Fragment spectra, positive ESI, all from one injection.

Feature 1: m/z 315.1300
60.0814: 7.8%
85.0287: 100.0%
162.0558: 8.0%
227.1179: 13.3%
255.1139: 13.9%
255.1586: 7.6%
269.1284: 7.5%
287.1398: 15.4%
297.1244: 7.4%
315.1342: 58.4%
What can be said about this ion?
Fragments with one fitting formula: 85.0287 C4H5O2+, 60.0814 C3H10N+. Commonly read as 85.0287 (the acylcarnitine marker), though other structures fit. No confident formula. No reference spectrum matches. It comes off at 4.2 min.

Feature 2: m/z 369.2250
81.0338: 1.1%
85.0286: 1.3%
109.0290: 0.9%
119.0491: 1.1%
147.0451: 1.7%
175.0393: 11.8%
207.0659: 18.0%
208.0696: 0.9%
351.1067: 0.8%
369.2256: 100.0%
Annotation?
Fragments with one fitting formula: 85.0286 C4H5O2+, 81.0338 C5H5O+. No confident formula. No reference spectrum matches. It comes off at 4.3 min.

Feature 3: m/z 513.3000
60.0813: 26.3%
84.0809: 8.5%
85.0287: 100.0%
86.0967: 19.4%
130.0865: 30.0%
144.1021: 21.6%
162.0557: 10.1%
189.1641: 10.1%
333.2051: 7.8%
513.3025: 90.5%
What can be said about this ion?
Fragments with one fitting formula: 130.0865 C6H12NO2+, 86.0967 C5H12N+, 85.0287 C4H5O2+, 84.0809 C5H10N+, 60.0813 C3H10N+. Commonly read as 86.0967 (leucine or isoleucine immonium), 85.0287 (the acylcarnitine marker), though other structures fit. Candidate ion formulas, none certain: C26H45N2O6S+ 0.37. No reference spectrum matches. It comes off at 4.3 min.

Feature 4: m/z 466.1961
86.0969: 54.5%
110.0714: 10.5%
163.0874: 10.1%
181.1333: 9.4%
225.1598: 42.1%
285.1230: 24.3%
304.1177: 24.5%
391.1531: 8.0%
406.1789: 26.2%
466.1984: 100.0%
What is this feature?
Fragments with one fitting formula: 110.0714 C5H8N3+, 86.0969 C5H12N+. Commonly read as 110.0714 (histidine immonium), 86.0969 (leucine or isoleucine immonium), though other structures fit. No confident formula. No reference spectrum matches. It comes off at 4.3 min.

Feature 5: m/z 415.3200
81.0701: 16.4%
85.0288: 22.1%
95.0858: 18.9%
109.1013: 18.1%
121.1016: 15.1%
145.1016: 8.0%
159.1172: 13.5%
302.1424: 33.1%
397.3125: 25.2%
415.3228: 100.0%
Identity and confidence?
Fragments with one fitting formula: 159.1172 C12H15+, 145.1016 C11H13+, 121.1016 C9H13+, 109.1013 C8H13+, 95.0858 C7H11+, 85.0288 C4H5O2+, 81.0701 C6H9+. No confident formula. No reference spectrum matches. It comes off at 4.3 min.

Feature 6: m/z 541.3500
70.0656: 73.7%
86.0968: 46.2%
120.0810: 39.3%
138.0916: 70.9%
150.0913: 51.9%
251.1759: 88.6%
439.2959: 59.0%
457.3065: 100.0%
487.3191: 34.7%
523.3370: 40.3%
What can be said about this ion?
Losses from the precursor: 3 H2O to 487.3191. Candidate ion formulas, none certain: C28H49N2O8+ 0.58. Top candidate: [M+H]+ of C28H48N2O8. If C28H49N2O8+: peaks explained: 523.3370 C28H47N2O7+, 487.3191 C28H43N2O5+, 457.3065 C27H41N2O4+, 439.2959 C27H39N2O3+, 251.1759 C14H23N2O2+, 150.0913 C9H12NO+, 138.0916 C8H12NO+, 86.0968 C5H12N+, 70.0656 C4H8N+. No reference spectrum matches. It comes off at 4.4 min.

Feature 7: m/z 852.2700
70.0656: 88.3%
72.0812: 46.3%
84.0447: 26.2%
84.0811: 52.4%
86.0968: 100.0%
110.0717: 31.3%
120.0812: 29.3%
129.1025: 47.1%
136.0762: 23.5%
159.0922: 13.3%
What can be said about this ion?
Fragments with one fitting formula: 159.0922 C10H11N2+, 136.0762 C8H10NO+, 86.0968 C5H12N+, 84.0811 C5H10N+, 84.0447 C4H6NO+, 72.0812 C4H10N+, 70.0656 C4H8N+. Commonly read as 136.0762 (tyrosine immonium), 86.0968 (leucine or isoleucine immonium), 84.0811 (lysine or pipecolate immonium), though other structures fit. No confident formula. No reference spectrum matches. It comes off at 4.4 min.

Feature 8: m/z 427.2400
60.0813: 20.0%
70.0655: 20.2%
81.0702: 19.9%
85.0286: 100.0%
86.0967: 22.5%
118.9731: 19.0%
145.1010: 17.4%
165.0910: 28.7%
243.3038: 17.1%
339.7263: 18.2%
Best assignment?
Fragments with one fitting formula: 145.1010 C11H13+, 86.0967 C5H12N+, 85.0286 C4H5O2+, 81.0702 C6H9+, 70.0655 C4H8N+, 60.0813 C3H10N+. Commonly read as 86.0967 (leucine or isoleucine immonium), 85.0286 (the acylcarnitine marker), 70.0655 (proline immonium), though other structures fit. No confident formula. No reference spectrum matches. It comes off at 4.4 min.

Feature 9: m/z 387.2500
81.0700: 14.1% <C6H9+>
85.0286: 100.0% <C4H5O2+>
97.0652: 25.8% <C6H9O+>
107.0857: 13.8% <C8H11+>
209.1335: 14.2% <C16H17+>
227.1435: 11.3%
333.2221: 14.4%
351.2331: 42.5%
369.2427: 84.8% <C22H34NaO3+ (H2O lost)>
387.2530: 74.7% <C22H36NaO4+ (precursor)>
Annotation?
C22H36NaO4+; most likely C22H36O4 as [M+Na]+. No structure assigned. A better scan would help confirm this. It comes off at 4.4 min.
Candidates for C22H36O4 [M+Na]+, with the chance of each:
- 0.35 Ciprostene (calcium salt), CCCCCC(O)C=CC1C(O)CC2(C)CC(=CCCCC(=O)O)CC12
- 0.05 CCCCCC(O)C=CC1C2CC(C)(CO2)C1CC=CCCCC(=O)O
- 0.03 Premacrophorintriol-II, CC(=CCC12OC1C(O)C(C)=CC2O)CCC=C(C)CCCC(C)(C)O
- 0.57 other

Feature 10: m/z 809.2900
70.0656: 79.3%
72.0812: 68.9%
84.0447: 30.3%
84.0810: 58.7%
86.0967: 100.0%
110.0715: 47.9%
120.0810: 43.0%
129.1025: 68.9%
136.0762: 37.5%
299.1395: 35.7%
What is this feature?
Fragments with one fitting formula: 136.0762 C8H10NO+, 110.0715 C5H8N3+, 86.0967 C5H12N+, 84.0810 C5H10N+, 84.0447 C4H6NO+, 72.0812 C4H10N+, 70.0656 C4H8N+. Commonly read as 136.0762 (tyrosine immonium), 110.0715 (histidine immonium), 86.0967 (leucine or isoleucine immonium), though other structures fit. No confident formula. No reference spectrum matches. It comes off at 4.6 min.

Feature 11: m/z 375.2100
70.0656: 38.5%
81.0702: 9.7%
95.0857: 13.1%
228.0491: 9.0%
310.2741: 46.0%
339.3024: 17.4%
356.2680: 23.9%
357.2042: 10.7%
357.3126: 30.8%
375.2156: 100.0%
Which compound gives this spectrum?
Fragments with one fitting formula: 95.0857 C7H11+, 81.0702 C6H9+, 70.0656 C4H8N+. Commonly read as 70.0656 (proline immonium), though other structures fit. No confident formula. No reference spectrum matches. It comes off at 4.6 min.

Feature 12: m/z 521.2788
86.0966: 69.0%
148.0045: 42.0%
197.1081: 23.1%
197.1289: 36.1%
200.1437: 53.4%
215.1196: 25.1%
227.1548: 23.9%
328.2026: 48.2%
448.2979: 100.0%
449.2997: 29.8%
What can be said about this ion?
Fragments with one fitting formula: 86.0966 C5H12N+. Commonly read as 86.0966 (leucine or isoleucine immonium), though other structures fit. No confident formula. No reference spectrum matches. It comes off at 4.6 min.

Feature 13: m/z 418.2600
67.0548: 66.3% <C5H7+>
69.0703: 25.5% <C5H9+>
81.0702: 98.0% <C6H9+>
88.0394: 14.9% <C3H6NO2+>
95.0855: 100.0% <C7H11+>
109.1013: 57.0% <C8H13+>
167.0706: 17.9% <C9H11O3+>
279.2316: 77.9% <C18H31O2+>
377.1376: 16.8%
400.2531: 90.1% <C21H38NO4S+ (H2O lost)>
Best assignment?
C21H40NO5S+; most likely C21H39NO5S as [M+H]+. No structure assigned. It comes off at 4.6 min.
Candidates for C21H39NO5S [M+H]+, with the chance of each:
- 0.12 CCCCCC(O)C(CC=CCCCCCCCC(=O)O)SCC(N)C(=O)O (in silico)
- 0.88 other

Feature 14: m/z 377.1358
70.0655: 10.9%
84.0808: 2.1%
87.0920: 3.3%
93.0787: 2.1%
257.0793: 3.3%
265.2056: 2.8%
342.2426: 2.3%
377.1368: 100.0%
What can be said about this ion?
Fragments with one fitting formula: 87.0920 C4H11N2+, 84.0808 C5H10N+, 70.0655 C4H8N+. Commonly read as 84.0808 (lysine or pipecolate immonium), 70.0655 (proline immonium), though other structures fit. Candidate ion formulas, none certain: C19H25N2O2S2+ 0.29; C19H17N6O3+ 0.14. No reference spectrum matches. It comes off at 4.7 min.

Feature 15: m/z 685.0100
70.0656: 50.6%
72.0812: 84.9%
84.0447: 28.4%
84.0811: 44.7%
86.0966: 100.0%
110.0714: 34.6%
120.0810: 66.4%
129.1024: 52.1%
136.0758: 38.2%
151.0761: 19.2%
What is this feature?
Fragments with one fitting formula: 151.0761 C9H11O2+, 110.0714 C5H8N3+, 86.0966 C5H12N+, 84.0811 C5H10N+, 84.0447 C4H6NO+, 72.0812 C4H10N+, 70.0656 C4H8N+. Commonly read as 110.0714 (histidine immonium), 86.0966 (leucine or isoleucine immonium), 84.0811 (lysine or pipecolate immonium), though other structures fit. No confident formula. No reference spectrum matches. It comes off at 4.8 min.

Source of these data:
Source: Mus musculus
MS platform: Q Exactive
Material: colon
Extract: methanol-water (1:1)
Method: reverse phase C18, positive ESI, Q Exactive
Data set: ABX 3D Mouse Plates 1-16
Tags: 3DMouse
Repository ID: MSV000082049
